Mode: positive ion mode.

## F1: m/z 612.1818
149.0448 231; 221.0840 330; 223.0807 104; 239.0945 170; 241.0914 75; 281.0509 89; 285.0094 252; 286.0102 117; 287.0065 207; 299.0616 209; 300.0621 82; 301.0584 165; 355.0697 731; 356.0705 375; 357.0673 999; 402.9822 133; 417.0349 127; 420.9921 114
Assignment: Likely siloxane background ion. A better scan would help confirm this. Confidence 0.90. It comes off at 73 s.

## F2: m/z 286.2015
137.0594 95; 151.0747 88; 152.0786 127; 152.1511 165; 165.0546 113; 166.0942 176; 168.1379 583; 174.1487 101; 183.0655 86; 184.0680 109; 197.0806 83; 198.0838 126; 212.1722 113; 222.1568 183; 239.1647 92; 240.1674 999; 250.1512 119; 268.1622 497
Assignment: Ion formula probably C15H28NO4+. A better scan would help confirm this. Much of the strong signal is not assigned to this ion. It comes off at 165 s.

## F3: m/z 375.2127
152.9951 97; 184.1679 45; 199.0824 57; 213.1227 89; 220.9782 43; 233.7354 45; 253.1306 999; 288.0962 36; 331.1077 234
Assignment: Tentative formulas, best first: C17H31N2O7+ (55% of fragment height). It comes off at 155 s.

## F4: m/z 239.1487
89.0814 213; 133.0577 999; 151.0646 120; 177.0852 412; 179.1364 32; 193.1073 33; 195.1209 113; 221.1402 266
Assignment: Composition C10H23O6+; not identified further. A better scan would help confirm this. Much of the strong signal is not assigned to this ion. It comes off at 186 s.

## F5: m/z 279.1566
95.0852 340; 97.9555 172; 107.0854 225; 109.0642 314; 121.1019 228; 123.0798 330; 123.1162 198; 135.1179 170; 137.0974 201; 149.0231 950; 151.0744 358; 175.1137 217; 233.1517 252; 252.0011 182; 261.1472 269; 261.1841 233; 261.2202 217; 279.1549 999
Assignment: Neutral losses: H2O to 261.1472, CH2O2 to 233.1517. Fragments with one fitting formula: 123.1162 C9H15+, 121.1019 C9H13+, 107.0854 C8H11+, 95.0852 C7H11+. Tentative formulas, best first: C10H24N4O3P+ (76% of fragment height); C14H24NaO4+ (66% of fragment height). It comes off at 18 s.

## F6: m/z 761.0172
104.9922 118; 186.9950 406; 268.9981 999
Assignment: Reads as salt cluster ion (C18H27O18Na10+). Confidence 0.85. It comes off at 192 s.

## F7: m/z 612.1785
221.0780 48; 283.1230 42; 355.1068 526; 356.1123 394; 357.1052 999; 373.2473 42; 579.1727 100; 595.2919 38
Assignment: Likely siloxane background ion. A better scan would help confirm this. Confidence 0.75. It comes off at 9 s.

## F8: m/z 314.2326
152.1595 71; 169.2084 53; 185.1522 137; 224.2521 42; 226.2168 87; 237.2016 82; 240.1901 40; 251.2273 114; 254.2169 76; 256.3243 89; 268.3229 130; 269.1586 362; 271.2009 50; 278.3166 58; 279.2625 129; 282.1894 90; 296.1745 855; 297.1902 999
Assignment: Ion formula probably C17H32NO4+. Much of the strong signal is not assigned to this ion. It comes off at 175 s.

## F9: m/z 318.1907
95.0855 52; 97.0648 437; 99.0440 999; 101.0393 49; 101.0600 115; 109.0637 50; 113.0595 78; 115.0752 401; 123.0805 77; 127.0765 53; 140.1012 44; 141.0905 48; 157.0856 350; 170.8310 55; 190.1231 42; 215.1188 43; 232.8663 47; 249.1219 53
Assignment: C15H28NO6+; most likely C15H24O6 as [M+NH4]+. No structure assigned. Confidence 0.86. It comes off at 89 s.
Fragment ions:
95.0855 C7H11+
97.0648 C6H9O+
99.0440 C5H7O2+
101.0393 C8H5+
101.0600 C5H9O2+
109.0637 C7H9O+
113.0595 C6H9O2+
115.0752 C6H11O2+
123.0805 C8H11O+ (loss of C7H17NO5)
141.0905 C8H13O2+ (loss of C7H15NO4)
157.0856 C8H13O3+ (loss of C7H15NO3)
190.1231 C12H16NO+ (loss of C3H12O5)

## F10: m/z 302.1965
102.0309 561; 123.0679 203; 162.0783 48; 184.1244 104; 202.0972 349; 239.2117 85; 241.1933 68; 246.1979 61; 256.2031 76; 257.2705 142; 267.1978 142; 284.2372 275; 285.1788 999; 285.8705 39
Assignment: Composition C15H28NO5+; not identified further. A better scan would help confirm this. It comes off at 167 s.

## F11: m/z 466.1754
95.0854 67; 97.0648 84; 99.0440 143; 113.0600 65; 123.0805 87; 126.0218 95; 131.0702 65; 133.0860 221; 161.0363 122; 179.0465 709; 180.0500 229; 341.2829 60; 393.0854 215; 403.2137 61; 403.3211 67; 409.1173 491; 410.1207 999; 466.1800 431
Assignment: Fragments with one fitting formula: 113.0600 C6H9O2+, 95.0854 C7H11+. It comes off at 173 s.

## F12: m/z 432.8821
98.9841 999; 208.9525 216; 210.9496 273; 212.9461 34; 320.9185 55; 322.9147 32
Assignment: Likely inorganic or metal-containing ion. Confidence 0.80. It comes off at 20 s.

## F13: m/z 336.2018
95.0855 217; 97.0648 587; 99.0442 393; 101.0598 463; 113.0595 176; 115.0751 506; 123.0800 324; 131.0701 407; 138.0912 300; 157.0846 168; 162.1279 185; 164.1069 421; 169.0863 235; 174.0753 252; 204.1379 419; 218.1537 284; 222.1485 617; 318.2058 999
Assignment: Ion formula probably C15H30NO7+. This ion alone may not settle the call. Confidence 0.81. It comes off at 184 s.
Fragment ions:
95.0855 C7H11+
97.0648 C6H9O+
99.0442 C5H7O2+
101.0598 C5H9O2+
113.0595 C6H9O2+
115.0751 C6H11O2+
123.0800 C8H11O+
131.0701 C6H11O3+
138.0912 C8H12NO+ (loss of C7H18O6)
162.1279 C11H16N+ (loss of C4H14O7)
164.1069 C10H14NO+ (loss of C5H16O6)
169.0863 C9H13O3+ (loss of C6H17NO4)
174.0753 C7H12NO4+ (loss of C8H18O3)
204.1379 C13H18NO+ (loss of C2H12O6)
218.1537 C14H20NO+ (loss of CH10O6)
222.1485 C13H20NO2+ (loss of C2H10O5)

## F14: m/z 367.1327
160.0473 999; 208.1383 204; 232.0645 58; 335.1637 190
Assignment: Ion formula probably C17H23N2O5S+. Confidence 0.63. It comes off at 160 s.
Structure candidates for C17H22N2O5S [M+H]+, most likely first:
CCOC(=O)C1CSC(CC(=O)Nc2ccc(OCC)cc2)C(=O)N1, p=46%
not listed, p=54%
Fragment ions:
232.0645 C9H14NO4S+ (loss of C8H9NO)

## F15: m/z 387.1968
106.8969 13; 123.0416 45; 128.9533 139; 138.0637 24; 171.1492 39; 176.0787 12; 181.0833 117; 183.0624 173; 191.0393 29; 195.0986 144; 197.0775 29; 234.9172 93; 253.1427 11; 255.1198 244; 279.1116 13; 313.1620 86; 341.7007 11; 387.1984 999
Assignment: C17H32NaO8+; most likely C17H32O8 as [M+Na]+. No structure assigned. A better scan would help confirm this. Confidence 0.71. It comes off at 200 s.
Fragment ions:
123.0416 C5H8NaO2+
181.0833 C8H14NaO3+
183.0624 C7H12NaO4+
195.0986 C9H16NaO3+ (loss of C8H16O5)
197.0775 C8H14NaO4+ (loss of C9H18O4)
253.1427 C14H21O4+ (loss of C3H11NaO4)
255.1198 C11H20NaO5+ (loss of C6H12O3)
313.1620 C14H26NaO6+ (loss of C3H6O2)
387.1984 C17H32NaO8+ precursor

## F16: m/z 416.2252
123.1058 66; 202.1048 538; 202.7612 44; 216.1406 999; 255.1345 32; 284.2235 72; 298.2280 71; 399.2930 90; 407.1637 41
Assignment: Ion formula probably C20H34NO8+. A better scan would help confirm this. Much of the strong signal is not assigned to this ion. It comes off at 230 s.

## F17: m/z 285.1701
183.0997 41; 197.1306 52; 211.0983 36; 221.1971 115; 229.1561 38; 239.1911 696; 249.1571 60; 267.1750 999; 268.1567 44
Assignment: Composition C15H25O5+; not identified further. A better scan would help confirm this. Much of the strong signal is not assigned to this ion. It comes off at 167 s.

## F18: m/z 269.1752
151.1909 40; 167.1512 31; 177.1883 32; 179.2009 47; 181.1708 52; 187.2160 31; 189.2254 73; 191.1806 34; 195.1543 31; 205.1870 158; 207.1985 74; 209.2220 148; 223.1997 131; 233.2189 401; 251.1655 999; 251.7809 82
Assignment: Ion formula probably C15H25O4+. Confidence 0.80. It comes off at 161 s.
Fragment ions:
251.1655 C15H23O3+ (loss of H2O)

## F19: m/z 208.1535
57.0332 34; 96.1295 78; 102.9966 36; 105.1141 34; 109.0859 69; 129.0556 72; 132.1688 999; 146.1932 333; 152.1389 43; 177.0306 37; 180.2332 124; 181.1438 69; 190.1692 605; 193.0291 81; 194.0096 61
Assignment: Composition C9H22NO4+; not identified further. A better scan would help confirm this. Much of the strong signal is not assigned to this ion. It comes off at 208 s.

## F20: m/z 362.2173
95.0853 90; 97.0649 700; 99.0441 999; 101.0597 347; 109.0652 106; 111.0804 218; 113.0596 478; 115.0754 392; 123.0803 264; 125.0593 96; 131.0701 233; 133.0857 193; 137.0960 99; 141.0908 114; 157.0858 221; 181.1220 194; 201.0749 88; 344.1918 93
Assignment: C17H32NO7+; most likely C17H28O7 as [M+NH4]+. No structure assigned. Confidence 0.77. It comes off at 186 s.
Fragment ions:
95.0853 C7H11+
97.0649 C6H9O+
99.0441 C5H7O2+
101.0597 C5H9O2+
109.0652 C7H9O+
111.0804 C7H11O+
113.0596 C6H9O2+
115.0754 C6H11O2+
123.0803 C8H11O+
125.0593 C7H9O2+
131.0701 C6H11O3+
133.0857 C6H13O3+
137.0960 C9H13O+
141.0908 C8H13O2+
157.0858 C8H13O3+
181.1220 C11H17O2+ (loss of C6H15NO5)
201.0749 C9H13O5+ (loss of C8H19NO2)

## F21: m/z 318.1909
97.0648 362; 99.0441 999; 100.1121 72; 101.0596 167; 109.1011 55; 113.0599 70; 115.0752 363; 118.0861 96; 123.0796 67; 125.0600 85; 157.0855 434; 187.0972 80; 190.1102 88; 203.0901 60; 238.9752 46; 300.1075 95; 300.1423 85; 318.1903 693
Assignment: C15H28NO6+; most likely C15H24O6 as [M+NH4]+. No structure assigned. Confidence 0.90. It comes off at 153 s.
Fragment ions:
97.0648 C6H9O+
99.0441 C5H7O2+
101.0596 C5H9O2+
109.1011 C8H13+
113.0599 C6H9O2+
115.0752 C6H11O2+
123.0796 C8H11O+ (loss of C7H17NO5)
125.0600 C7H9O2+ (loss of C8H19NO4)
157.0855 C8H13O3+ (loss of C7H15NO3)
187.0972 C9H15O4+ (loss of C6H13NO2)
203.0901 C9H15O5+ (loss of C6H13NO)
318.1903 C15H28NO6+ precursor

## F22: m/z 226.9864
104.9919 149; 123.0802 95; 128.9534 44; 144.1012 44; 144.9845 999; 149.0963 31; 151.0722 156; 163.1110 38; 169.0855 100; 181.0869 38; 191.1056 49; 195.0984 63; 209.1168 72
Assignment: Reads as salt cluster ion (C4H7O5Na4+). Confidence 0.97. It comes off at 197 s.

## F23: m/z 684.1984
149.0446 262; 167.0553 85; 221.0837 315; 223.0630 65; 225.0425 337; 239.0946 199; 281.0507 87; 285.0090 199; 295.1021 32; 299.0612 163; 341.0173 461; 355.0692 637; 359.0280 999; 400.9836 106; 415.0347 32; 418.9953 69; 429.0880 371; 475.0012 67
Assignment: Likely siloxane background ion. Confidence 0.95. It comes off at 13 s.

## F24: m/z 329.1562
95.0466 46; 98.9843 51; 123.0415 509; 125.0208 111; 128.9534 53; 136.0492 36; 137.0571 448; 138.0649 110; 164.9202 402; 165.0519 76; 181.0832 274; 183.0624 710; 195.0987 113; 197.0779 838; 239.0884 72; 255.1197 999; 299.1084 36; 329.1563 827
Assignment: C14H26NaO7+; most likely C14H26O7 as [M+Na]+. No structure assigned. Confidence 0.80. It comes off at 195 s.
Fragment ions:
95.0466 C4H8NaO+
123.0415 C5H8NaO2+
125.0208 C4H6NaO3+
137.0571 C6H10NaO2+ (loss of C8H16O5)
165.0519 C7H10NaO3+ (loss of C7H16O4)
181.0832 C8H14NaO3+ (loss of C6H12O4)
183.0624 C7H12NaO4+ (loss of C7H14O3)
195.0987 C9H16NaO3+ (loss of C5H10O4)
197.0779 C8H14NaO4+ (loss of C6H12O3)
239.0884 C10H16NaO5+ (loss of C4H10O2)
255.1197 C11H20NaO5+ (loss of C3H6O2)
329.1563 C14H26NaO7+ precursor

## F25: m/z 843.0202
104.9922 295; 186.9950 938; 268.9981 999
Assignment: Reads as salt cluster ion (C20H30O20Na11+). Confidence 0.66. It comes off at 192 s.

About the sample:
Source: Homo sapiens
MS platform: LTQ Orbitrap Velos
Treatment: icMERS-CoV infection
Time: 48 h
Method: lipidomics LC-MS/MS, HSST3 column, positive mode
Material: primary lung fibroblasts
Dataset: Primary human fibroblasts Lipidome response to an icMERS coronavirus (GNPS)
